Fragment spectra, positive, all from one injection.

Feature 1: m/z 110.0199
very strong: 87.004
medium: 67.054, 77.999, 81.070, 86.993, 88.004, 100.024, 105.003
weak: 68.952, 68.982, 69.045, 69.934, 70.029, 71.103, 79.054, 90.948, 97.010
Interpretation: Likely magnesium adduct ion: MgC2H4N3O+. Estimated probability 0.91. RT = 222 s

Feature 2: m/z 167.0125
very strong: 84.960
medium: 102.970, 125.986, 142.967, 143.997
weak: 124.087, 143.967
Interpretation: Likely calcium adduct ion: CaC5H7N2O2+. Estimated probability 0.86. RT = 217 s

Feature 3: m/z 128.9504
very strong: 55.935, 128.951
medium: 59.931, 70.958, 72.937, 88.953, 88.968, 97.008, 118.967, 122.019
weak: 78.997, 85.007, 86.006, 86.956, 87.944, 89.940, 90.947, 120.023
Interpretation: Likely inorganic or metal-containing ion. Estimated probability 0.80. RT = 272 s

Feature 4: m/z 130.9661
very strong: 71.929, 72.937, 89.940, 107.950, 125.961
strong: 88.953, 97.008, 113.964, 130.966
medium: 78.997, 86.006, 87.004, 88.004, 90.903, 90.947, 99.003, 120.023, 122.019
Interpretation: Likely inorganic or metal-containing ion. Estimated probability 0.80. RT = 267 s

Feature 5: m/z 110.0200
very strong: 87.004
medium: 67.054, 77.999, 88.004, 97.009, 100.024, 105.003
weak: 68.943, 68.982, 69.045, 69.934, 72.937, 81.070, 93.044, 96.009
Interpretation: Likely magnesium adduct ion: MgC2H4N3O+. This scan alone may not settle the call. Estimated probability 0.89. RT = 253 s

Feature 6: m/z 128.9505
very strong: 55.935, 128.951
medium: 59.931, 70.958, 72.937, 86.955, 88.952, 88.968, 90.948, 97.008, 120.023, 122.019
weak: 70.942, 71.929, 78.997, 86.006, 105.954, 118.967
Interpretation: Likely inorganic or metal-containing ion. Estimated probability 0.80. RT = 237 s

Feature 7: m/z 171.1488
very strong: 72.045 [C3H6NO+ loss of C6H13N], 89.071 [C3H9N2O+ loss of C6H10], 148.977, 171.149 [C9H19N2O+ precursor]
strong: 130.966
medium: 83.086 [C6H11+ loss of C3H8N2O], 88.952, 89.940, 97.007, 107.950, 125.961
weak: 55.055, 70.883, 147.969
Interpretation: Tentatively 3-Cyclohexyl-1,1-dimethylurea, CN(C)C(=O)NC1CCCCC1 (C9H18N2O, [M+H]+). Estimated probability 0.59. RT = 221 s.
Structure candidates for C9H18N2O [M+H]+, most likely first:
3-Cyclohexyl-1,1-dimethylurea, CN(C)C(=O)NC1CCCCC1 59%
something else 41%

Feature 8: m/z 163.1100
very strong: 107.049 [C7H7O+ loss of C4H8]
strong: 105.033 [C7H5O+ loss of C4H10], 135.080 [C9H11O+ loss of C2H4], 140.030, 163.111 [C11H15O+ precursor]
medium: 100.024, 113.963, 116.966, 139.982, 140.972
weak: 72.937, 80.945, 84.960, 106.036, 108.052, 115.077, 131.974, 136.082
Interpretation: Ion C11H15O+, likely [M+H]+ of C11H14O; structure open. Estimated probability 0.87. RT = 262 s

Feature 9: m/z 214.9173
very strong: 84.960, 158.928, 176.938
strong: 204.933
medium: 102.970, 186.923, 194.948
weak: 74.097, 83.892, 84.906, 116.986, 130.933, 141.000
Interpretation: Likely inorganic or metal-containing ion. Estimated probability 0.80. RT = 233 s

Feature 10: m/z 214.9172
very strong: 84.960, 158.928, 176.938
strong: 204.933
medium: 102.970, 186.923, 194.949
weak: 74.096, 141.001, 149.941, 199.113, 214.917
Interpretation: Likely inorganic or metal-containing ion. Estimated probability 0.80. RT = 264 s

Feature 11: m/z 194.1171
very strong: 194.117 [C11H16NO2+ precursor]
strong: 135.044 [C8H7O2+ loss of C3H9N]
medium: 58.066 [C3H8N+]
weak: 107.049 [C7H7O+ loss of C4H9NO]
Interpretation: Tentatively (4-carboxyphenyl)methyl-trimethylazanium, C[N+](C)(C)Cc1ccc(C(=O)O)cc1 (C11H16NO2, [M]+). Estimated probability 0.58. RT = 225 s.
Structure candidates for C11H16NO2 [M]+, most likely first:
(4-carboxyphenyl)methyl-trimethylazanium, C[N+](C)(C)Cc1ccc(C(=O)O)cc1 58%
(3-carboxyphenyl)methyl-trimethylazanium, C[N+](C)(C)Cc1cccc(C(=O)O)c1 6%
something else 36%

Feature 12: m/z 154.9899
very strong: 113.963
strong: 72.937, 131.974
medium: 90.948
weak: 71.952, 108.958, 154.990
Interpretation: Likely inorganic or metal-containing ion. Estimated probability 0.80. RT = 218 s

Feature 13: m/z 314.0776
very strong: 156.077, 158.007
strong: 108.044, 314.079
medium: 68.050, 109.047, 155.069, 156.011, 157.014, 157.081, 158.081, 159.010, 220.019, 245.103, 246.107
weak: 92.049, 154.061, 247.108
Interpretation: Low-mass fragments fit 158.081 C7H12NO3+, 156.077 C6H10N3O2+, 108.044 C6H6NO+, 68.050 C4H6N+. RT = 219 s

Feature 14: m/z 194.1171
very strong: 194.117 [C11H16NO2+ precursor]
strong: 135.044 [C8H7O2+ loss of C3H9N]
medium: 58.066 [C3H8N+]
weak: 107.049, 136.047
Interpretation: Tentatively (4-carboxyphenyl)methyl-trimethylazanium, C[N+](C)(C)Cc1ccc(C(=O)O)cc1 (C11H16NO2, [M]+). Estimated probability 0.58. RT = 255 s.
Structure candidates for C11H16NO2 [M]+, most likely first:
(4-carboxyphenyl)methyl-trimethylazanium, C[N+](C)(C)Cc1ccc(C(=O)O)cc1 58%
(3-carboxyphenyl)methyl-trimethylazanium, C[N+](C)(C)Cc1cccc(C(=O)O)c1 6%
something else 36%

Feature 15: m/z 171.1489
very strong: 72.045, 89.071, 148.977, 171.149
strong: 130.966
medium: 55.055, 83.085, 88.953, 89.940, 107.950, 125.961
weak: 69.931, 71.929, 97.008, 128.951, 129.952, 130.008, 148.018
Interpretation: Tentatively 3-Cyclohexyl-1,1-dimethylurea, CN(C)C(=O)NC1CCCCC1 (C9H18N2O, [M+H]+). RT = 251 s

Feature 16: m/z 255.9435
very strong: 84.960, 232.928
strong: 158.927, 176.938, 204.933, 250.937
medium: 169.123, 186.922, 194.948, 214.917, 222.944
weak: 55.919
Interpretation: Likely inorganic or metal-containing ion. Estimated probability 0.80. RT = 235 s

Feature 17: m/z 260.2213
very strong: 116.070 [C5H10NO2+], 260.222 [C14H30NO3+ precursor]
medium: 102.055 [C4H8NO2+]
weak: 57.070 [C4H9+], 73.029 [C3H5O2+], 90.093, 123.079, 156.103, 190.174
Interpretation: Ion C14H30NO3+, likely [M+H]+ of C14H29NO3; structure open. Estimated probability 0.88. RT = 267 s

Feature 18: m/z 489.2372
very strong: 369.196 [C17H29N4O3S+]
strong: 269.106
medium: 68.063, 72.045 [C3H6NO+], 86.076, 123.831, 129.883, 186.841, 229.074, 324.772, 333.173 [C16H29O5S+], 351.182 [C16H31O6S+], 387.204, 443.233
Interpretation: Best ion formula, uncertain: C21H37N4O7S+. This ion alone may not settle the call. Estimated probability 0.61. RT = 251 s

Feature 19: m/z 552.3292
very strong: 104.107 [C5H14NO+], 184.073 [C5H15NO4P+]
medium: 60.081 [C3H10N+], 86.097 [C5H12N+]
weak: 65.900, 83.042, 131.134, 131.914, 134.117 [C6H16NO2+], 183.045, 310.357
Interpretation: A weak lead: LPC 18:2;O2, C26H50NO9P, [M+H]+. Estimated probability 0.90. RT = 269 s

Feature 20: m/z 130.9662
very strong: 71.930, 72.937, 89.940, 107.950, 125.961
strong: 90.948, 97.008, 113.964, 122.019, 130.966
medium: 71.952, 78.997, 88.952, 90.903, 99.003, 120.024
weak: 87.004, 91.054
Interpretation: Likely iron adduct ion: FeC2H5NO2+. Estimated probability 0.97. RT = 207 s

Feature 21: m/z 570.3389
very strong: 104.107 [C5H14NO+], 184.073 [C5H15NO4P+]
medium: 63.081, 86.096 [C5H12N+], 94.023, 113.973, 124.999 [C2H6O4P+], 149.839, 419.763
weak: 135.037
Interpretation: A weak lead: LPC 18:1;O3, C26H52NO10P, [M+H]+. Estimated probability 0.93. RT = 225 s

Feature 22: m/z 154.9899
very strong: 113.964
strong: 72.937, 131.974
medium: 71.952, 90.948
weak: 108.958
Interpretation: Likely inorganic or metal-containing ion. Estimated probability 0.80. RT = 248 s

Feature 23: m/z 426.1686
very strong: 280.100 [C14H18NO3S+]
medium: 281.103, 282.115 [C14H20NO3S+], 408.159 [C19H26N3O5S+ loss of H2O]
weak: 99.019, 203.793, 210.864, 250.144, 409.142 [C19H25N2O6S+ loss of NH3]
Interpretation: Best ion formula, uncertain: C19H28N3O6S+. Estimated probability 0.58. RT = 240 s.
Structure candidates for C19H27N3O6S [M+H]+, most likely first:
NC(CCC(=O)NC(CSCCCc1ccccc1)C(=O)NCC(=O)O)C(=O)O 18%
something else 82%

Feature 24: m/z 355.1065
very strong: 259.119 [C13H15N4O2+ loss of CH4O3S], 305.069
strong: 244.095 [C12H12N4O2+•]
medium: 50.936, 139.058 [C8H11S+], 178.130, 179.991, 200.081 [C11H10N3O+], 243.087 [C12H11N4O2+], 257.103 [C13H13N4O2+ loss of CH6O3S], 323.080 [C13H15N4O4S+ loss of CH4O]
Interpretation: Ion C14H19N4O5S+, likely [M+H]+ of C14H18N4O5S; structure open. Estimated probability 0.94. RT = 246 s

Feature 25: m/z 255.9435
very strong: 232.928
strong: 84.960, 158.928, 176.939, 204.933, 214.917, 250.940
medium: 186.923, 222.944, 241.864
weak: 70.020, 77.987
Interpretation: Likely inorganic or metal-containing ion. Estimated probability 0.80. RT = 265 s

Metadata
Sample origin: Mus musculus
MS platform: Q Exactive
Study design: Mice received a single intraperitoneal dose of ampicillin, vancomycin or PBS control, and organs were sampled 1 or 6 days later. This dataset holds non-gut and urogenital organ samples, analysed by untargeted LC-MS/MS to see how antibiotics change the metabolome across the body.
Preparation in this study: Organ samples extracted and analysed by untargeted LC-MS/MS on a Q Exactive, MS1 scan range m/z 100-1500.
Sex: female
Project: ABX 3D Mouse Plates 22-28
